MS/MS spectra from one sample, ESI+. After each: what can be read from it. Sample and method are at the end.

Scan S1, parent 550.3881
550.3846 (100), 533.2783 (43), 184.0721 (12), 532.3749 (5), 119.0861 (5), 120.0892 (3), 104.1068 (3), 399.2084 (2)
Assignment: Composition C28H57NO7P+; not identified further. It comes off at 2.6 min.

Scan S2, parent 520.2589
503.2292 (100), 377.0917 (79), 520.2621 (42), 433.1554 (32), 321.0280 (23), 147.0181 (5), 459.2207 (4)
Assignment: Formula candidates: C29H38F3NO2P+ (score 0.14, explains 83%). It comes off at 2.6 min.

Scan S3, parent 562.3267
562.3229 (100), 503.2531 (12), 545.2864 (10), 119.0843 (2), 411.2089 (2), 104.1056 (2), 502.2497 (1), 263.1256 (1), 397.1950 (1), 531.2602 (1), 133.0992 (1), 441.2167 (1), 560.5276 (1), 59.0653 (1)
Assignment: Composition C26H54KNO7P+; not identified further. Another ion of the same compound would help confirm this. It comes off at 2.6 min.

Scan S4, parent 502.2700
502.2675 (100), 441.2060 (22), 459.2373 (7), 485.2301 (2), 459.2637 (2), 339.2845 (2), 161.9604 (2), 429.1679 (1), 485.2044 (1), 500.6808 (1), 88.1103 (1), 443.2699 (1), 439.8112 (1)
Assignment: Formula candidates: C30H36N3O4+ (score 0.19, explains 52%). It comes off at 2.3 min.

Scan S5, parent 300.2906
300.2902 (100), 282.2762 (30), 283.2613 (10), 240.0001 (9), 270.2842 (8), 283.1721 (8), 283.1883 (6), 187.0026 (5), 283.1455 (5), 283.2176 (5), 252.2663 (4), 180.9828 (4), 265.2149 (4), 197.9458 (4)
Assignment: Tentative composition C18H38NO2+. It comes off at 2.5 min.

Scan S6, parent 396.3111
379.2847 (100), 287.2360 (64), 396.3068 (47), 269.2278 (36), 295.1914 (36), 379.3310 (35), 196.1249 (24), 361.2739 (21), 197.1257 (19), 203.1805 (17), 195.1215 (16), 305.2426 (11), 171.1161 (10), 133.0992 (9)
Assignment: Tentatively the lipid MG 20:4 (C23H38O4, [M+NH4]+). It comes off at 2.2 min.
Annotated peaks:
- m/z 171.1161 C13H15+
- m/z 196.1249 C15H16+•
- m/z 287.2360 C20H31O+
- m/z 295.1914 C17H27O4+
- m/z 361.2739 C23H37O3+ (H2O + NH3 lost)
- m/z 379.2847 C23H39O4+ (NH3 lost)
- m/z 396.3068 precursor

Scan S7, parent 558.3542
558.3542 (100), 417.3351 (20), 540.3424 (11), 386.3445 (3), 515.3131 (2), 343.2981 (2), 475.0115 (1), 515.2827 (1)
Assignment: Ion C29H53NO7P+, likely [M+H]+ of C29H52NO7P; structure open. It comes off at 2.6 min.
Annotated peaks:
- m/z 343.2981 C24H39O+
- m/z 417.3351 C27H45O3+
- m/z 515.3131 C27H48O7P+ (C2H5N lost)
- m/z 540.3424 C29H51NO6P+ (H2O lost)
- m/z 558.3542 precursor

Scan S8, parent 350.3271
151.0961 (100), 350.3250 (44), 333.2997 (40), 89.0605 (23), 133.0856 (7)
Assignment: [M+NH4]+ of C19H40O4; a weak lead is 2-[2-(2-tridecoxyethoxy)ethoxy]ethanol, CCCCCCCCCCCCCOCCOCCOCCO or something close to it. Likely class: Organooxygen compounds. It comes off at 2.3 min.
Annotated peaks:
- m/z 151.0961 C6H15O4+
- m/z 333.2997 C19H41O4+ (NH3 lost)
- m/z 350.3250 precursor
Ranked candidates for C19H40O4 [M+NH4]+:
- 2-[2-(2-tridecoxyethoxy)ethoxy]ethanol, CCCCCCCCCCCCCOCCOCCOCCO (51%)
- something else (49%)

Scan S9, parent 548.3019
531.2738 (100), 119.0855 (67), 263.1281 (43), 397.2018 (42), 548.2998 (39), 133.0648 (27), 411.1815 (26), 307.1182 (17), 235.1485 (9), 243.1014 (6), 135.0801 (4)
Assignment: Ion C33H42NO6+, likely [M+NH4]+ of C33H38O6; structure open. It comes off at 2.2 min.
Annotated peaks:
- m/z 119.0855 C9H11+
- m/z 133.0648 C9H9O+
- m/z 135.0801 C9H11O+
- m/z 235.1485 C18H19+
- m/z 243.1014 C15H15O3+
- m/z 263.1281 C15H19O4+
- m/z 307.1182 C16H19O6+
- m/z 397.2018 C24H29O5+
- m/z 411.1815 C24H27O6+
- m/z 531.2738 C33H39O6+ (NH3 lost)
- m/z 548.2998 precursor

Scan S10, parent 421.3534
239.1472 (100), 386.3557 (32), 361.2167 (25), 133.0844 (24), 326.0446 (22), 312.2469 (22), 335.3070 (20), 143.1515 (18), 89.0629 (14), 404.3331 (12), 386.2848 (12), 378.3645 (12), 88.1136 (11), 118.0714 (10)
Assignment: Tentative composition C23H49O6+. This scan alone may not settle the call. It comes off at 2.2 min.

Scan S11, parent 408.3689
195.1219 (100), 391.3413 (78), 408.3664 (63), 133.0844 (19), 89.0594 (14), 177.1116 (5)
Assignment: [M+NH4]+ of C22H46O5; a weak lead is 2-[2-[2-(2-tetradecoxyethoxy)ethoxy]ethoxy]ethanol, CCCCCCCCCCCCCCOCCOCCOCCOCCO or something close to it. It comes off at 2.6 min.
Annotated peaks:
- m/z 195.1219 C8H19O5+
- m/z 391.3413 C22H47O5+ (NH3 lost)
- m/z 408.3664 precursor
Ranked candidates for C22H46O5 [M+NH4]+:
- 2-[2-[2-(2-tetradecoxyethoxy)ethoxy]ethoxy]ethanol, CCCCCCCCCCCCCCOCCOCCOCCOCCO (51%)
- something else (49%)

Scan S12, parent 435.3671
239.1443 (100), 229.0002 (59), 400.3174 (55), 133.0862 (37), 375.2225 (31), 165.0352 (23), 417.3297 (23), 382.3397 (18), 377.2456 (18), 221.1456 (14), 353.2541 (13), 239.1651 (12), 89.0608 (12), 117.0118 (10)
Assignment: Tentative composition C24H51O6+. It comes off at 2.6 min.

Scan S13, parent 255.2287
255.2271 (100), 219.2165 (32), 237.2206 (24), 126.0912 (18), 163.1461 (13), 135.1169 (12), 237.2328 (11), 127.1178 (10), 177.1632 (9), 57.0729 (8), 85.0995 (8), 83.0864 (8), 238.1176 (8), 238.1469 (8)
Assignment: Not annotated. It comes off at 2.2 min.

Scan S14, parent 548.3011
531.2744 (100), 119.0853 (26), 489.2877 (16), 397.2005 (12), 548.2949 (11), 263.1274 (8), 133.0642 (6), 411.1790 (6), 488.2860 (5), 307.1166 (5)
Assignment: Ion C33H42NO6+, likely [M+NH4]+ of C33H38O6; structure open. It comes off at 2.5 min.
Annotated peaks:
- m/z 119.0853 C9H11+
- m/z 133.0642 C9H9O+
- m/z 263.1274 C15H19O4+
- m/z 307.1166 C16H19O6+
- m/z 397.2005 C24H29O5+
- m/z 411.1790 C24H27O6+
- m/z 489.2877 C31H39NO4+•
- m/z 531.2744 C33H39O6+ (NH3 lost)
- m/z 548.2949 precursor

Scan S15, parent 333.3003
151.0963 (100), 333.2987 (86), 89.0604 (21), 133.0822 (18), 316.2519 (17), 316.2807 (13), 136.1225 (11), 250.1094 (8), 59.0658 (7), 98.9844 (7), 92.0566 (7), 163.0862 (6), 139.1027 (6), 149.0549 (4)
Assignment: Ion C19H41O4+, likely [M+H]+ of C19H40O4; structure open. This scan alone may not settle the call. It comes off at 2.3 min.
Annotated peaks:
- m/z 151.0963 C6H15O4+
- m/z 333.2987 precursor
Ranked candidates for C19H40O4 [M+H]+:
- 2-[2-(2-tridecoxyethoxy)ethoxy]ethanol, CCCCCCCCCCCCCOCCOCCOCCO (43%)
- 2-[2-[2-(11-methyldodecoxy)ethoxy]ethoxy]ethanol, CC(C)CCCCCCCCCCOCCOCCOCCO (3%)
- 2-[2-(2-tridecan-2-yloxyethoxy)ethoxy]ethanol, CCCCCCCCCCCC(C)OCCOCCOCCO (3%)
- something else (51%)

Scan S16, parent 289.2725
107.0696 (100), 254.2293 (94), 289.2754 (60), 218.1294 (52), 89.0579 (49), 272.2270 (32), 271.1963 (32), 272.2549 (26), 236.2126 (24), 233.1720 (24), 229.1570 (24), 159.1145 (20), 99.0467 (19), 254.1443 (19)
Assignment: By mass alone: 107.0696 C4H11O3+. It comes off at 2.4 min.

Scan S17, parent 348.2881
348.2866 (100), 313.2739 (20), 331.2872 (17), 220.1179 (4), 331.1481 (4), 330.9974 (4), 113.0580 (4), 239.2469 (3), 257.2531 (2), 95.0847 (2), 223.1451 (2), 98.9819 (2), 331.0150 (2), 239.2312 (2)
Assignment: Tentative composition C20H39NNaO2+. Another ion of the same compound would help confirm this. It comes off at 2.6 min.

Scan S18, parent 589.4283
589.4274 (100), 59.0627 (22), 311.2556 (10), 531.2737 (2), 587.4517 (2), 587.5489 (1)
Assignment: Composition C30H62NaO9+; not identified further. Another ion of the same compound would help confirm this. It comes off at 2.4 min.

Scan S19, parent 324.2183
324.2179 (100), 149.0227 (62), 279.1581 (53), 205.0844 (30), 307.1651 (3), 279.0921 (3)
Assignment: Composition C18H30NO4+; not identified further. This scan alone may not settle the call. It comes off at 2.5 min.
Annotated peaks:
- m/z 149.0227 C8H5O3+
- m/z 279.1581 C16H23O4+ (C2H7N lost)
- m/z 324.2179 precursor

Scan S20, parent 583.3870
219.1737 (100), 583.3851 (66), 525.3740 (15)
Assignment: Tentative composition C33H51N4O5+. It comes off at 2.5 min.
Annotated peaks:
- m/z 219.1737 C15H23O+
- m/z 583.3851 precursor
Ranked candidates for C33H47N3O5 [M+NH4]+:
- CC(C)(C)c1cc(Cn2c(=O)[nH]c(=O)n(Cc3cc(C(C)(C)C)c(O)c(C(C)(C)C)c3)c2=O)cc(C(C)(C)C)c1O (46%)
- something else (54%)

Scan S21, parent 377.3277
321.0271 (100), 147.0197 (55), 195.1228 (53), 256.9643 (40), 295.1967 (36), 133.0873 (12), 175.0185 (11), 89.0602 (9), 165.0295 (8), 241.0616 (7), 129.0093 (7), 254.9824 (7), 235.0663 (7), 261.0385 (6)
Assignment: Tentative composition C21H45O5+. It comes off at 2.2 min.

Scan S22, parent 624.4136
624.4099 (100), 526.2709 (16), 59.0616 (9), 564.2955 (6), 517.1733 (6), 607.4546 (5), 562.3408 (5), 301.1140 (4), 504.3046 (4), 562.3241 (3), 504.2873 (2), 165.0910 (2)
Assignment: Tentative composition C31H61NO9P+. What was isolated is the M+2 isotope of that ion. It comes off at 2.6 min.

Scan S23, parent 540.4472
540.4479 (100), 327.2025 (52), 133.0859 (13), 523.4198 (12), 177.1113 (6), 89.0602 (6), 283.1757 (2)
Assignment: Ion C28H62NO8+, likely [M+NH4]+ of C28H58O8; structure open. It comes off at 2.4 min.
Annotated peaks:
- m/z 283.1757 C12H27O7+
- m/z 327.2025 C14H31O8+
- m/z 523.4198 C28H59O8+ (NH3 lost)
- m/z 540.4479 precursor
Ranked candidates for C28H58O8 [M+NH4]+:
- CCCCCCCCCCCCCCOCCOCCOCCOCCOCCOCCOCCO (26%)
- CCCCCCCCCCCCC(C)OCCOCCOCCOCCOCCOCCOCCO (in silico) (6%)
- something else (68%)

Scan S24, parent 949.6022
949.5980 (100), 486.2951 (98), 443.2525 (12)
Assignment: Tentative composition C46H92N2NaO12P2+. Another ion of the same compound would help confirm this. It comes off at 2.2 min.

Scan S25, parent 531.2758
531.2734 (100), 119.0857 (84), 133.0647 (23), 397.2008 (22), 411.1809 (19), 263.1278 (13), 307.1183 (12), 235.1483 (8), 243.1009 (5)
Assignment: Tentative composition C33H39O6+. Another ion of the same compound would help confirm this. It comes off at 2.2 min.
Annotated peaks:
- m/z 119.0857 C9H11+
- m/z 133.0647 C9H9O+
- m/z 235.1483 C18H19+
- m/z 243.1009 C15H15O3+
- m/z 263.1278 C15H19O4+
- m/z 307.1183 C16H19O6+
- m/z 397.2008 C24H29O5+
- m/z 411.1809 C24H27O6+
- m/z 531.2734 precursor

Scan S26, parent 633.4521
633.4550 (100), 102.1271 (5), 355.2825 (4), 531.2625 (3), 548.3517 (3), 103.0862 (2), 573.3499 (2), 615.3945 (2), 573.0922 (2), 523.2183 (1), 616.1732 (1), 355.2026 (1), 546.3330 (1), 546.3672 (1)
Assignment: Tentative composition C32H66NaO10+. Another ion of the same compound would help confirm this. It comes off at 2.4 min.

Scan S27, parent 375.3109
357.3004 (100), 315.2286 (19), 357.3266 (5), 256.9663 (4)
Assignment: Tentative composition C21H43O5+. Another ion of the same compound would help confirm this. It comes off at 2.6 min.
Annotated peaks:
- m/z 357.3004 C21H41O4+ (H2O lost)

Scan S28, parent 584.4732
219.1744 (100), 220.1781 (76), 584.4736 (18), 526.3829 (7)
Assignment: [M+NH4]+ of C30H62O9; a weak lead is CCCCCCCCCCCCCCOCCOCCOCCOCCOCCOCCOCCOCCO or something close to it. This scan alone may not settle the call. It comes off at 2.5 min.
Annotated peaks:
- m/z 219.1744 C15H23O+
- m/z 584.4736 precursor
Ranked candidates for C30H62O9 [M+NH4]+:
- CCCCCCCCCCCCCCOCCOCCOCCOCCOCCOCCOCCOCCO (62%)
- something else (38%)

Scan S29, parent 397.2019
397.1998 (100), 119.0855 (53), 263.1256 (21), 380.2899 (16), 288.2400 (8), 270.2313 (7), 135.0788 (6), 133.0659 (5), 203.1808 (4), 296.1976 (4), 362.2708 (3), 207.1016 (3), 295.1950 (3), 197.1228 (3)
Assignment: Tentative composition C24H29O5+. This scan alone may not settle the call. It comes off at 2.2 min.

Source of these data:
Sample origin: Mus musculus
Time: 24 weeks of age
Treatment: high-fat diet plus streptozotocin
Strain: C57BL/6
Material: sciatic nerve
Title: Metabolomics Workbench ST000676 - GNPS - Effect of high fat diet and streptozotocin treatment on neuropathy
